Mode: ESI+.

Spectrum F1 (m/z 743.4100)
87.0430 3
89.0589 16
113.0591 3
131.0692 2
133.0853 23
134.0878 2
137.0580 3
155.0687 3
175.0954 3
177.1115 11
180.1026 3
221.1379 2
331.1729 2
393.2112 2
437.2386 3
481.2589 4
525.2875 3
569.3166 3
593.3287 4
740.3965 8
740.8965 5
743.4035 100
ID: Small ions: 89.0589 C4H9O2+, 87.0430 C4H7O2+. Retention 243 s.

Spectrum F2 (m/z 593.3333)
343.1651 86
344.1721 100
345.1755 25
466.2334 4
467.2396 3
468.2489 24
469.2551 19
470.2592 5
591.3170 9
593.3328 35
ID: Likely formula C33H44N4O6 ([M+H]+, ion C33H45N4O6+). Likely class: Tetrapyrroles and derivatives. Retention 244 s.
Peak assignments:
  m/z 344.1721 C22H22N3O+
  m/z 469.2551 C28H37O6+
  m/z 593.3328 C33H45N4O6+ (precursor)
Ranked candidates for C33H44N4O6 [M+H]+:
  CCC1=C(C)C(=O)NC1CC1=NC(=Cc2[nH]c(CC3NC(=O)C(CC)C3C)c(C)c2CCC(=O)O)C(CCC(=O)O)=C1C (in silico) (12%)
  CCC=C(C)C(Cc1[nH]c(C=C2N=C(CC3NC(=O)C(C)=C3CC)C(C)=C2CCC(=O)O)c(CCC(=O)O)c1C)NC=O (4%)
  none of these (84%)

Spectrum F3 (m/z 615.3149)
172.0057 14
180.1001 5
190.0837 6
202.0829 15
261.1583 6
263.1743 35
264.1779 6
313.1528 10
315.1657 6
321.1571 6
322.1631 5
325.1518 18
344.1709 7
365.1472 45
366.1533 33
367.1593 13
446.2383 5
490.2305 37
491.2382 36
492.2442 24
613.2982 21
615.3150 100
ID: [M+Na]+ of C33H44N4O6; best candidate, uncertain: Urobilinogen, CCC1=C(C)C(Cc2[nH]c(Cc3[nH]c(CC4NC(=O)C(C)=C4CC)c(C)c3CCC(=O)O)c(CCC(=O)O)c2C)NC1=O. Retention 244 s.
Peak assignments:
  m/z 180.1001 C10H14NO2+
  m/z 322.1631 C17H24NO5+
  m/z 366.1533 C22H21N3NaO+
  m/z 615.3150 C33H44N4NaO6+ (precursor)
Ranked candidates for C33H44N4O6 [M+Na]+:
  Urobilinogen, CCC1=C(C)C(Cc2[nH]c(Cc3[nH]c(CC4NC(=O)C(C)=C4CC)c(C)c3CCC(=O)O)c(CCC(=O)O)c2C)NC1=O (59%)
  CCC1=C(C)C(Cc2[nH]c(Cc3[nH]c(CC4NC(=O)C(CC)=C4C)c(C)c3CCC(=O)O)c(CCC(=O)O)c2C)NC1=O (5%)
  none of these (36%)

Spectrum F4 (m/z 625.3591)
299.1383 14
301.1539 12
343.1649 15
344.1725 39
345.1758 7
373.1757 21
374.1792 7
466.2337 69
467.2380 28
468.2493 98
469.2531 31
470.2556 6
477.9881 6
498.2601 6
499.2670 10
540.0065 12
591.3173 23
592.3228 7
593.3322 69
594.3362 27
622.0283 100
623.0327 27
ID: Likely formula C34H48N4O7 ([M+H]+, ion C34H49N4O7+). Likely class: Tetrapyrroles and derivatives. Retention 245 s.
Peak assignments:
  m/z 344.1725 C22H22N3O+
  m/z 499.2670 C29H39O7+
  m/z 591.3173 C33H43N4O6+ (CH6O lost)
  m/z 593.3322 C33H45N4O6+ (CH4O lost)

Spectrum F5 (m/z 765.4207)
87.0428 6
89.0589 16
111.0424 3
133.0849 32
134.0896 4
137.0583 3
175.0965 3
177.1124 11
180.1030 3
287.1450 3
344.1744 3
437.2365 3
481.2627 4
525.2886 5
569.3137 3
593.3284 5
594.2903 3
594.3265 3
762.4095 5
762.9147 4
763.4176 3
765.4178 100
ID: Small ions: 89.0589 C4H9O2+, 87.0428 C4H7O2+. Retention 245 s.

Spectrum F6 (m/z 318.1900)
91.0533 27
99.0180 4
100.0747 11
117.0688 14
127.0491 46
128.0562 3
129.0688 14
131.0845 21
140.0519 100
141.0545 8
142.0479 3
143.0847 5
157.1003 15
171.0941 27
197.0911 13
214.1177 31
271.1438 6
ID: Small ions: 157.1003 C12H13+, 143.0847 C11H11+, 131.0845 C10H11+, 129.0688 C10H9+. Retention 247 s.

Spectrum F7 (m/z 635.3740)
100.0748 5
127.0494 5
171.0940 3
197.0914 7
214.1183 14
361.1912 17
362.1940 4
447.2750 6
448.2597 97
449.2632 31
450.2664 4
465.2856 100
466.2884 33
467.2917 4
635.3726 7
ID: Likely CC(C)c1nc(CN(C)C(=O)NC(CCN2CCOCC2)C(=O)NC(CCC(N)Cc2ccccc2)Cc2ccccc2)cs1 (C35H50N6O3S, [M+H]+). Likely class: Carboxylic acids and derivatives. Retention 248 s.
Peak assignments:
  m/z 100.0748 C5H10NO+ methylene-morpholinium
  m/z 127.0494 C5H7N2O2+
  m/z 197.0914 C9H13N2O3+
  m/z 214.1183 C9H16N3O3+
  m/z 635.3726 C35H51N6O3S+ (precursor)
Ranked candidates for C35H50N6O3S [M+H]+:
  CC(C)c1nc(CN(C)C(=O)NC(CCN2CCOCC2)C(=O)NC(CCC(N)Cc2ccccc2)Cc2ccccc2)cs1 (77%)
  none of these (23%)

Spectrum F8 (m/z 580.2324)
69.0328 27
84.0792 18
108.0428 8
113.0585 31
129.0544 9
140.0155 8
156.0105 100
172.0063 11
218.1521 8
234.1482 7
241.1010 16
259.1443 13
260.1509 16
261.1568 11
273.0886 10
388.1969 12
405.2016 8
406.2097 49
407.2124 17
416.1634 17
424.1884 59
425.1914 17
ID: Formula candidates: C32H40NO5P2+ 0.43. Small ions: 84.0792 C5H10N+. Retention 253 s.

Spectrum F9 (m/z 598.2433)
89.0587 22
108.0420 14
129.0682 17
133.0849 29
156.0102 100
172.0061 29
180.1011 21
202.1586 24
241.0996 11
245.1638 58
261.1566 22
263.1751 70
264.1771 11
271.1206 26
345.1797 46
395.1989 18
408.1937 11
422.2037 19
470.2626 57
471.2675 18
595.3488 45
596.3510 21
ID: Small ions: 89.0587 C4H9O2+. Retention 254 s.

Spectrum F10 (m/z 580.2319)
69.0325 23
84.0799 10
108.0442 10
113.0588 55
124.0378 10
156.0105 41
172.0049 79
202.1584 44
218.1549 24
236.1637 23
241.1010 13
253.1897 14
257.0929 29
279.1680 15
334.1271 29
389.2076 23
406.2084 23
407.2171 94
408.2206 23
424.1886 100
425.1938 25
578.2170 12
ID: Ion formula probably C27H38N3O9S+. Retention 256 s.
Peak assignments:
  m/z 69.0325 C4H5O+
  m/z 84.0799 C5H10N+
  m/z 108.0442 C6H6NO+
  m/z 113.0588 C6H9O2+
  m/z 124.0378 C6H6NO2+
  m/z 156.0105 C6H6NO2S+
  m/z 172.0049 C6H6NO3S+
  m/z 202.1584 C14H20N+
  m/z 218.1549 C11H24NOS+
  m/z 253.1897 C14H25N2O2+
  m/z 279.1680 C15H23N2O3+
  m/z 406.2084 C24H28N3O3+

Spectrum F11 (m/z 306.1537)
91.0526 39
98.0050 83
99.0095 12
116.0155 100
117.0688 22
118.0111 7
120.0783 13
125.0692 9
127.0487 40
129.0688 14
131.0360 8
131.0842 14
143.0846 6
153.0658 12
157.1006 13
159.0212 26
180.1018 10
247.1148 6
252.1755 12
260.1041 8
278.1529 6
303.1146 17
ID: Small ions: 157.1006 C12H13+, 143.0846 C11H11+, 129.0688 C10H9+. Retention 257 s.

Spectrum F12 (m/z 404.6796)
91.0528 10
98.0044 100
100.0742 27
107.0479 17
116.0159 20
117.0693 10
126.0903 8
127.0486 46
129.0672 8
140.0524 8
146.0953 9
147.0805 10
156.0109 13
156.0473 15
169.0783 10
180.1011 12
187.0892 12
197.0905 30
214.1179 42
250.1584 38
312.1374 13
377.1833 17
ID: Small ions: 146.0953 C10H12N+, 117.0693 C9H9+. Retention 259 s.

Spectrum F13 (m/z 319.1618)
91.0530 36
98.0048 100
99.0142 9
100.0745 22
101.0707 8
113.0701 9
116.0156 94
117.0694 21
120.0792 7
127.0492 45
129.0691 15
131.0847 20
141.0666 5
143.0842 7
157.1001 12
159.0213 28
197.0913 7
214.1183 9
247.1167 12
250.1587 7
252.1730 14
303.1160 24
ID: Small ions: 157.1001 C12H13+, 131.0847 C10H11+, 129.0691 C10H9+, 117.0694 C9H9+, 113.0701 C5H9N2O+, 101.0707 C4H9N2O+. Retention 263 s.

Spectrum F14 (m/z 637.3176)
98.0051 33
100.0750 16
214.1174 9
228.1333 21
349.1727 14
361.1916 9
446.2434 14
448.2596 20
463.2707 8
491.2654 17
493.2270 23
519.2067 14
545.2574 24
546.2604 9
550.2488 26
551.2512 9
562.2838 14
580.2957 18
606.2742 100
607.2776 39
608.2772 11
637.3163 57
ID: Likely CNC(=O)NC(CCN1CCOCC1)C(=O)NC(CCC(Cc1ccccc1)NC(=O)OCc1cncs1)Cc1ccccc1 (C33H44N6O5S, [M+H]+). Retention 263 s.
Peak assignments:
  m/z 98.0051 C4H4NS+ (*Cc1cncs1)
  m/z 100.0750 C5H10NO+ methylene-morpholinium
  m/z 214.1174 C9H16N3O3+
  m/z 228.1333 C10H18N3O3+ (*C(=O)C(CCN1CCOCC1)NC(=O)NC)
  m/z 545.2574 C31H37N4O3S+ (C2H8N2O2 lost)
  m/z 550.2488 C29H36N5O4S+ (C4H9NO lost)
  m/z 562.2838 C31H40N5O3S+ (C2H5NO2 lost)
  m/z 580.2957 C31H42N5O4S+ (C2H3NO lost)
  m/z 606.2742 C32H40N5O5S+ (CH5N lost)
  m/z 637.3163 C33H45N6O5S+ (precursor)
Ranked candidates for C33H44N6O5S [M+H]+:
  CNC(=O)NC(CCN1CCOCC1)C(=O)NC(CCC(Cc1ccccc1)NC(=O)OCc1cncs1)Cc1ccccc1 (79%)
  none of these (21%)

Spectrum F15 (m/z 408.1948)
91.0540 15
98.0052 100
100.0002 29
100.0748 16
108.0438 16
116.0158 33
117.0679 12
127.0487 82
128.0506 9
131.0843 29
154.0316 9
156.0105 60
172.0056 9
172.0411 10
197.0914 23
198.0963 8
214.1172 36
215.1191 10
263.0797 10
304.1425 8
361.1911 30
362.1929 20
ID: [M+H]+ of C20H29N3O4S; best candidate, uncertain: CC(C)(O)CN(CC(O)C(N)Cc1ccccc1)S(=O)(=O)c1ccc(N)cc1. Likely class: Benzene and substituted derivatives. A better scan would help confirm this. Retention 269 s.
Peak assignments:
  m/z 91.0540 C7H7+
  m/z 98.0052 C4H4NS+
  m/z 100.0748 C5H10NO+
  m/z 108.0438 C6H6NO+
  m/z 116.0158 C4H6NOS+
  m/z 117.0679 C9H9+
  m/z 127.0487 C5H7N2O2+
  m/z 131.0843 C10H11+
  m/z 154.0316 C7H8NOS+
  m/z 156.0105 C6H6NO2S+
  m/z 172.0056 C6H6NO3S+
  m/z 172.0411 C7H10NO2S+
  m/z 197.0914 C9H13N2O3+
  m/z 214.1172 C9H16N3O3+
Ranked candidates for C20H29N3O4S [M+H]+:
  CC(C)(O)CN(CC(O)C(N)Cc1ccccc1)S(=O)(=O)c1ccc(N)cc1 (57%)
  none of these (43%)

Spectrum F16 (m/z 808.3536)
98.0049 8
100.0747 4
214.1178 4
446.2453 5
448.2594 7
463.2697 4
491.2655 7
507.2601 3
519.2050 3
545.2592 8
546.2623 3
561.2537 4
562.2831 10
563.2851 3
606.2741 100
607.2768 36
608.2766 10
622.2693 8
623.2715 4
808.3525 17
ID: Likely formula C40H53N7O7S2 ([M+H]+, ion C40H54N7O7S2+). Retention 270 s.
Peak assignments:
  m/z 98.0049 C4H4NS+
  m/z 808.3525 C40H54N7O7S2+ (precursor)
Ranked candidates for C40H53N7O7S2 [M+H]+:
  CN(Cc1csc(C(C)(C)OO)n1)C(=O)NC(CCN1CCOCC1)C(=O)NC(CCC(Cc1ccccc1)NC(=O)OCc1cncs1)Cc1ccccc1 (in silico) (8%)
  CN(Cc1csc(C(C)(O)CO)n1)C(=O)NC(CCN1CCOCC1)C(=O)NC(CCC(Cc1ccccc1)NC(=O)OCc1cncs1)Cc1ccccc1 (in silico) (7%)
  none of these (85%)

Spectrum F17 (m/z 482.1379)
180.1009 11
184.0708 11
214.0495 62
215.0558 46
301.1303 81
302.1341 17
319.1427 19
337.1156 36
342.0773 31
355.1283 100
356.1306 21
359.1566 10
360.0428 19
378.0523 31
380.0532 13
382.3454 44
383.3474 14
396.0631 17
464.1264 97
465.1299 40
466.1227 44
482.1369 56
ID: Formula candidates: C25H24NO9+ 0.25. Neutral losses: H2O to 464.1264. Retention 270 s.

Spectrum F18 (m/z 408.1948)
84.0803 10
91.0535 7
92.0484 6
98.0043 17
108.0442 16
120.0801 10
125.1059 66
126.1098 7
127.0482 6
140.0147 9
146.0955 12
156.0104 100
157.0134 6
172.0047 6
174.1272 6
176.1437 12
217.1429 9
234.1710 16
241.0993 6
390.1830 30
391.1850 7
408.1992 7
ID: [M+H]+ of C20H29N3O4S; a weak lead is CC(C)(O)CN(CC(O)C(N)Cc1ccccc1)S(=O)(=O)c1ccc(N)cc1 or something close to it. Likely class: Benzene and substituted derivatives. Retention 272 s.
Peak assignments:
  m/z 84.0803 C5H10N+
  m/z 91.0535 C7H7+
  m/z 92.0484 C6H6N+
  m/z 98.0043 C4H4NS+
  m/z 108.0442 C6H6NO+
  m/z 120.0801 C8H10N+
  m/z 125.1059 C7H13N2+
  m/z 127.0482 C5H7N2O2+
  m/z 140.0147 C6H6NOS+
  m/z 146.0955 C10H12N+
  m/z 156.0104 C6H6NO2S+
  m/z 172.0047 C6H6NO3S+
  m/z 174.1272 C12H16N+
  m/z 176.1437 C9H22NS+
  m/z 217.1429 C11H21O4+
  m/z 390.1830 C20H28N3O3S+ (H2O lost)
Ranked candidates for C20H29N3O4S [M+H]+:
  CC(C)(O)CN(CC(O)C(N)Cc1ccccc1)S(=O)(=O)c1ccc(N)cc1 (36%)
  none of these (64%)

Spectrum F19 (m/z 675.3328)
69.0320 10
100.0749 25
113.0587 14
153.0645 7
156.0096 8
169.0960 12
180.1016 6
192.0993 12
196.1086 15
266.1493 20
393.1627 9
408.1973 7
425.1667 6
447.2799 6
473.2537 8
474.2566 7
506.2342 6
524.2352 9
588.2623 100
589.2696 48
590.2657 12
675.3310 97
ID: Ion formula probably C36H47N6O5S+. Retention 279 s.
Peak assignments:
  m/z 69.0320 C4H5O+
  m/z 100.0749 C5H10NO+
  m/z 113.0587 C6H9O2+
  m/z 153.0645 C7H9N2O2+
  m/z 156.0096 C6H6NO2S+
  m/z 169.0960 C8H13N2O2+
  m/z 180.1016 C10H14NO2+
  m/z 192.0993 C11H14NO2+
  m/z 588.2623 C32H38N5O4S+ (C4H9NO lost)
  m/z 675.3310 C36H47N6O5S+ (precursor)
Ranked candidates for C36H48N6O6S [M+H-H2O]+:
  O=C(NC(CCC(Cc1ccccc1)NC(=O)C(CCN1CCOCC1)NC(=O)N1CCOCC1)Cc1ccccc1)OCc1cncs1 (30%)
  none of these (70%)

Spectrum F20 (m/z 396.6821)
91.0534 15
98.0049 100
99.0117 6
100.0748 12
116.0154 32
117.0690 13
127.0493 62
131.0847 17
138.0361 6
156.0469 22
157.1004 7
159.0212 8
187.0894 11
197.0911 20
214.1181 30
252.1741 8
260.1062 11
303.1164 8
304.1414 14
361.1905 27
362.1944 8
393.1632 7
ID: Small ions: 157.1004 C12H13+, 131.0847 C10H11+, 117.0690 C9H9+. Retention 281 s.

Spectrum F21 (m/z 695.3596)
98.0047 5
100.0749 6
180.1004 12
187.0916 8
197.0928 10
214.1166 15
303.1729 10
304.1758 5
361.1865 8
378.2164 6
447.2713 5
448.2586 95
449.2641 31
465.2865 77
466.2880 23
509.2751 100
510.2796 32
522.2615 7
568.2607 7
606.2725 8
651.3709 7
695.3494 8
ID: Likely formula C36H50N6O6S ([M+H]+, ion C36H51N6O6S+). Retention 282 s.
Peak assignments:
  m/z 98.0047 C4H4NS+
  m/z 100.0749 C5H10NO+
  m/z 180.1004 C10H14NO2+
  m/z 214.1166 C9H16N3O3+
  m/z 568.2607 C34H38N3O3S+
  m/z 606.2725 C32H40N5O5S+ (C4H11NO lost)
  m/z 695.3494 C36H51N6O6S+ (precursor)
Ranked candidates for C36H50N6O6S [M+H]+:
  CN(Cc1csc(C(C)(C)O)n1)C(=O)NC(CCN1CCOCC1)C(=O)NC(CCC(Cc1ccccc1)NC(=O)O)Cc1ccccc1 (in silico) (14%)
  COCCN(C)C(=O)NC(CCN1CCOCC1)C(=O)NC(CCC(Cc1ccccc1)NC(=O)OCc1cncs1)Cc1ccccc1 (4%)
  none of these (82%)

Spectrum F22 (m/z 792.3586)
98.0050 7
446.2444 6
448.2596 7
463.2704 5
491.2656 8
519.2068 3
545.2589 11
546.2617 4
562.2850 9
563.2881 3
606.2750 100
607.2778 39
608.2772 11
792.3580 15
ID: [M+H]+ of C40H53N7O6S2; best candidate, uncertain: CN(Cc1csc(C(C)(C)O)n1)C(=O)NC(CCN1CCOCC1)C(=O)NC(CCC(Cc1ccccc1)NC(=O)OCc1cncs1)Cc1ccccc1. Retention 283 s.
Peak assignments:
  m/z 98.0050 C4H4NS+
  m/z 792.3580 C40H54N7O6S2+ (precursor)
Ranked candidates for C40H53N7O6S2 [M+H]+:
  CN(Cc1csc(C(C)(C)O)n1)C(=O)NC(CCN1CCOCC1)C(=O)NC(CCC(Cc1ccccc1)NC(=O)OCc1cncs1)Cc1ccccc1 (60%)
  CC(CO)c1nc(CN(C)C(=O)NC(CCN2CCOCC2)C(=O)NC(CCC(Cc2ccccc2)NC(=O)OCc2cncs2)Cc2ccccc2)cs1 (in silico) (4%)
  none of these (36%)

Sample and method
Organism or sample type: Homo sapiens
MS platform: maXis
Preparation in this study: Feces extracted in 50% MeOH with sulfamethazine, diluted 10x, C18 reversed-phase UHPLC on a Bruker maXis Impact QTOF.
Material: feces
Extract: 50% methanol
Clinical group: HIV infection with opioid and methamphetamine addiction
Method: C18 RP-UHPLC, Bruker maXis Impact
Treatment: no buffer
Data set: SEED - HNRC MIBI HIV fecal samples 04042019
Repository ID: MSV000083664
